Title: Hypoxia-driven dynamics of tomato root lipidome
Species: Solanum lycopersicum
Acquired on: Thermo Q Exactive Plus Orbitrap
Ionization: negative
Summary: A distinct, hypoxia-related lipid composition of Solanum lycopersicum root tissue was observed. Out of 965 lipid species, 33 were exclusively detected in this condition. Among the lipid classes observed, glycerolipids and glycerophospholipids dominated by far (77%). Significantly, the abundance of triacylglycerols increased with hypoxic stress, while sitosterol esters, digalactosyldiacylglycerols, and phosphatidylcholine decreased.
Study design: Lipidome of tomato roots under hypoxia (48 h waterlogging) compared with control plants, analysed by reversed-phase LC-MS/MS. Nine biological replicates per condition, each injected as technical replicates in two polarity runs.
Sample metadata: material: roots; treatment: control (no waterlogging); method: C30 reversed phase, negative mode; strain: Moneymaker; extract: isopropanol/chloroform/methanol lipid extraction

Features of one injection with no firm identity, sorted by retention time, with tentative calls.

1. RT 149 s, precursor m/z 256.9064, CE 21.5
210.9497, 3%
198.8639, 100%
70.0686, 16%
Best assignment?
Likely inorganic or metal-containing ion. A better scan would help confirm this.

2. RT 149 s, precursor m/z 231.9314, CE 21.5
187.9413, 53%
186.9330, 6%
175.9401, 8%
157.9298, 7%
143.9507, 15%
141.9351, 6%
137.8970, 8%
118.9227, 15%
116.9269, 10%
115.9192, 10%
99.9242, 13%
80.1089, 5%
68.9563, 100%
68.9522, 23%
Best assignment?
Likely inorganic or metal-containing ion.

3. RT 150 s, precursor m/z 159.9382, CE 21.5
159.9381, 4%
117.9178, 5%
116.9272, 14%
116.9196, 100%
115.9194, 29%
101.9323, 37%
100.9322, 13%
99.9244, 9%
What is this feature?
Likely inorganic or metal-containing ion. The spectrum may be mixed.

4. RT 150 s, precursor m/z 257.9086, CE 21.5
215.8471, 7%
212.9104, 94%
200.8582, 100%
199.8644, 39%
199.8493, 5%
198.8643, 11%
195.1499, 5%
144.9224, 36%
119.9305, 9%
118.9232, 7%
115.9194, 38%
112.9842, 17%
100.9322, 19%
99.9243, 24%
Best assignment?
Likely inorganic or metal-containing ion.

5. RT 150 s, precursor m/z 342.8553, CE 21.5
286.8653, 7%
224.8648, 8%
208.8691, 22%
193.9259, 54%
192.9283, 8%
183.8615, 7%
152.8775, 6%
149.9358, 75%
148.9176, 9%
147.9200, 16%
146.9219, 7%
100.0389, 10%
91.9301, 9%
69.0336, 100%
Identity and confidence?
Likely inorganic or metal-containing ion.

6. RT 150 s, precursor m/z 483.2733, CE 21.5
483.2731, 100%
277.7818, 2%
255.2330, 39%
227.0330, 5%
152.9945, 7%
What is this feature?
A weak lead: LPG 16:0, C22H45O9P, [M-H]-.
Annotated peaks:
m/z 227.0330 C6H12O7P-
m/z 255.2330 C16H31O2-
m/z 483.2731 C22H44O9P- precursor

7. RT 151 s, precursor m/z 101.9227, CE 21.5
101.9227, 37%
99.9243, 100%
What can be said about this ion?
Likely inorganic or metal-containing ion. A better scan would help confirm this. The spectrum may be mixed.

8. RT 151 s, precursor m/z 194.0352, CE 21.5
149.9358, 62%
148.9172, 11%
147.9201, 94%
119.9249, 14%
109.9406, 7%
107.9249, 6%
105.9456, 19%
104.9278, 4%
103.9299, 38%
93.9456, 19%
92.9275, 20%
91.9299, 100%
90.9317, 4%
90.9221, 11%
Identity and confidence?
Likely inorganic or metal-containing ion. The spectrum may be mixed.

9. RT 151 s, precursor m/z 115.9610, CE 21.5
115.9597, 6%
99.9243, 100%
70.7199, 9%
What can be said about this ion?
Likely inorganic or metal-containing ion. A better scan would help confirm this. The spectrum may be mixed.

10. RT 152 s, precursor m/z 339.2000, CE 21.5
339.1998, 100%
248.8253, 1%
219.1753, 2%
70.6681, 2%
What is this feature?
Ion formula C19H31O3S-; adduct and structure open. A better scan would help confirm this.

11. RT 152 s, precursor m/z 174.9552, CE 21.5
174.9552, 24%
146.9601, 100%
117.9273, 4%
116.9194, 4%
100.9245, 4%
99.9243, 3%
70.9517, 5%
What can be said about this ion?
Likely inorganic or metal-containing ion.

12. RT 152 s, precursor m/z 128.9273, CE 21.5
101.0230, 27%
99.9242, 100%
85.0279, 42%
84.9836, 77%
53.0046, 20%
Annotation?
Likely inorganic or metal-containing ion. A better scan would help confirm this. The spectrum may be mixed.

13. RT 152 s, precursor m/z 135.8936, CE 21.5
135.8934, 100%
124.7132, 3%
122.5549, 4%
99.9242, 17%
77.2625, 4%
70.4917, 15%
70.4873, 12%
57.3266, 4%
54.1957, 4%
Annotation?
Likely inorganic or metal-containing ion. A better scan would help confirm this.

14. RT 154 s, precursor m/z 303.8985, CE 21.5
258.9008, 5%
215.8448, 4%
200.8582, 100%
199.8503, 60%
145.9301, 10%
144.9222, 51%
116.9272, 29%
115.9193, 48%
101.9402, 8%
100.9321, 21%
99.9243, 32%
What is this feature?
Likely inorganic or metal-containing ion.

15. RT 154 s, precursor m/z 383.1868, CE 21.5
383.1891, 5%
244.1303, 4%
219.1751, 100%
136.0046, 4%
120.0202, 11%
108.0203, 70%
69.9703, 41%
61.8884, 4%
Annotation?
Tentative composition C23H27O5-.
